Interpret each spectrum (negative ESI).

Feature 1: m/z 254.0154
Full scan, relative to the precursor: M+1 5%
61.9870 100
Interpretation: Reads as inorganic or metal-containing ion. Estimated probability 0.65. RT = 604 s Collision energy 30.

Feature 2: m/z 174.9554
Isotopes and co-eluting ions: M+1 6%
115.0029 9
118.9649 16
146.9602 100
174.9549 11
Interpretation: Reads as inorganic or metal-containing ion. Estimated probability 0.80. RT = 604 s Collision energy 30.

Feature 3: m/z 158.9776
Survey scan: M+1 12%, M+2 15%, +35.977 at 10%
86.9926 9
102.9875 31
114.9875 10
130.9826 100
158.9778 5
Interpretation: Probably not a sample metabolite as such: magnesium adduct ion, MgC3H3O6-. Estimated probability 0.86. RT = 604 s Collision energy 30.

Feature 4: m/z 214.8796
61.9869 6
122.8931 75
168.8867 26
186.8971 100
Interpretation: Reads as inorganic or metal-containing ion. Estimated probability 0.80. RT = 605 s Collision energy 30.

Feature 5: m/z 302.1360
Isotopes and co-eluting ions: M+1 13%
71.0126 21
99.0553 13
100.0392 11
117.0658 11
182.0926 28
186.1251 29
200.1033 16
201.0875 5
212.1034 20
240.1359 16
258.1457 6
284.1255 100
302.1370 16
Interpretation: Ion formula probably C12H20N3O6-. Class: Carboxylic acids and derivatives. Estimated probability 0.90. RT = 605 s Collision energy 30.
Peak assignments: m/z 71.0126 C3H3O2-; m/z 99.0553 C4H7N2O-; m/z 100.0392 C4H6NO2-; m/z 117.0658 C4H9N2O2-; m/z 182.0926 C8H12N3O2-; m/z 201.0875 C8H13N2O4-

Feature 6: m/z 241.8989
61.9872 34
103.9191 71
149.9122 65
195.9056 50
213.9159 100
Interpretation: Reads as inorganic or metal-containing ion. Estimated probability 0.80. RT = 605 s Collision energy 30.

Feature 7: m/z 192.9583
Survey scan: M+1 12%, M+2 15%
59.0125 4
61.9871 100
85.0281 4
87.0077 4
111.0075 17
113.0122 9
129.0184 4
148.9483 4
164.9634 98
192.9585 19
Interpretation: Reads as inorganic or metal-containing ion. Estimated probability 0.80. RT = 606 s Collision energy 30.

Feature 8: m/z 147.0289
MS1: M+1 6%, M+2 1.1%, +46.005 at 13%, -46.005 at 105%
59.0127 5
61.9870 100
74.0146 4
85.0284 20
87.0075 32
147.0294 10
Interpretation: The ion is C5H7O5-. Much of the strong signal is not assigned to this ion. RT = 607 s Collision energy 30.

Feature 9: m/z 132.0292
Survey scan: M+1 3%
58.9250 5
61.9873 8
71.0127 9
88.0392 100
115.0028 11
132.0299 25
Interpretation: Tentatively Aspartic acid, NC(CC(=O)O)C(=O)O (C4H7NO4, [M-H]-). Class: Carboxylic acids and derivatives. Estimated probability 0.54. RT = 607 s Collision energy 30.
Peak assignments: m/z 71.0127 C3H3O2-; m/z 88.0392 C3H6NO2-; m/z 115.0028 C4H3O4-; m/z 132.0299 C4H6NO4- precursor
Chance of each structure for C4H7NO4 [M-H]-: Aspartic acid, NC(CC(=O)O)C(=O)O, p=54%; other, p=46%

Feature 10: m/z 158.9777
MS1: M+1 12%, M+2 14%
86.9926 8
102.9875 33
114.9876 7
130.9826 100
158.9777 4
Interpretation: Probably not a sample metabolite as such: magnesium adduct ion, MgC3H3O6-. Estimated probability 0.86. RT = 608 s Collision energy 30.

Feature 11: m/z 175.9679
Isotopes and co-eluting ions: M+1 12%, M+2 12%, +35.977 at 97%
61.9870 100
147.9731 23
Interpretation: Reads as inorganic or metal-containing ion. Estimated probability 0.80. RT = 609 s Collision energy 30.

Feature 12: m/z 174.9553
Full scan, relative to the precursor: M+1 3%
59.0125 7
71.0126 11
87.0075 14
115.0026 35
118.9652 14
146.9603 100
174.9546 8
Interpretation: Reads as inorganic or metal-containing ion. Estimated probability 0.80. RT = 609 s Collision energy 30.

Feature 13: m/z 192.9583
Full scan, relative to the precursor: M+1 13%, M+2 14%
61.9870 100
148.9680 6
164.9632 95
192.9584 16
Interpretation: Reads as inorganic or metal-containing ion. This scan alone may not settle the call. Estimated probability 0.78. RT = 610 s Collision energy 30.

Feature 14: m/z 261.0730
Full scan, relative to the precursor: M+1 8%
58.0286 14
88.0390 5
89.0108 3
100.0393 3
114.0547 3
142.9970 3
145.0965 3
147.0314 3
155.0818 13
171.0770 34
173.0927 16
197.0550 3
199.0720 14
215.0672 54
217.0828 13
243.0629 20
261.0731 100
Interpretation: Low-mass fragments fit 145.0965 C6H13N2O2-, 142.9970 C5H3O5-, 114.0547 C5H8NO2-, 100.0393 C4H6NO2-, 88.0390 C3H6NO2-, 58.0286 C2H4NO-. Candidate ion formulas, none certain: C7H18O8P- 0.16. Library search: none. RT = 610 s Collision energy 30.

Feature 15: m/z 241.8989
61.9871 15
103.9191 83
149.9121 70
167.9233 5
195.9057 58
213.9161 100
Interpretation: Reads as inorganic or metal-containing ion. Estimated probability 0.80. RT = 610 s Collision energy 30.

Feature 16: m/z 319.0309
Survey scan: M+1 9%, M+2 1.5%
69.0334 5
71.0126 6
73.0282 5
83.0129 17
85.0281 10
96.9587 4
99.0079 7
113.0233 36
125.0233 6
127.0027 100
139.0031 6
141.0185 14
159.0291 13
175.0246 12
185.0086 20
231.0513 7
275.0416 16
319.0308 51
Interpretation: Low-mass fragments fit 127.0027 C5H3O4-, 113.0233 C5H5O3-, 99.0079 C4H3O3-, 83.0129 C4H3O2-, 71.0126 C3H3O2-. Candidate ion formulas, none certain: C12H15O6S2- 0.12. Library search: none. RT = 611 s Collision energy 30.

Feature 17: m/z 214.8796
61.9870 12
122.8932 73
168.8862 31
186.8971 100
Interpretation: Reads as inorganic or metal-containing ion. Estimated probability 0.80. RT = 611 s Collision energy 30.

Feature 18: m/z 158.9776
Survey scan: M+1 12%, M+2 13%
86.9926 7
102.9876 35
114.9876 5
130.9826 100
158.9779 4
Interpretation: Probably not a sample metabolite as such: magnesium adduct ion, MgC3H3O6-. Estimated probability 0.86. RT = 611 s Collision energy 30.

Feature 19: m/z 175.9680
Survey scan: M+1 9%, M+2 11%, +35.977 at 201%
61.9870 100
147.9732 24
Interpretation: Reads as inorganic or metal-containing ion. Estimated probability 0.80. RT = 612 s Collision energy 30.

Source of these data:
Species: Arabidopsis thaliana
Instrument: Thermo Q Exactive HF hybrid Orbitrap
Preparation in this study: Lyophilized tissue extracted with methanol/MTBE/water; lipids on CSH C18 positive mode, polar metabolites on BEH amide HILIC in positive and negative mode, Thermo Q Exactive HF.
Material: plant tissue
Method: HILIC amide, negative mode
Title: Arabidopsis Nit1 knockout metabolomics
Accession: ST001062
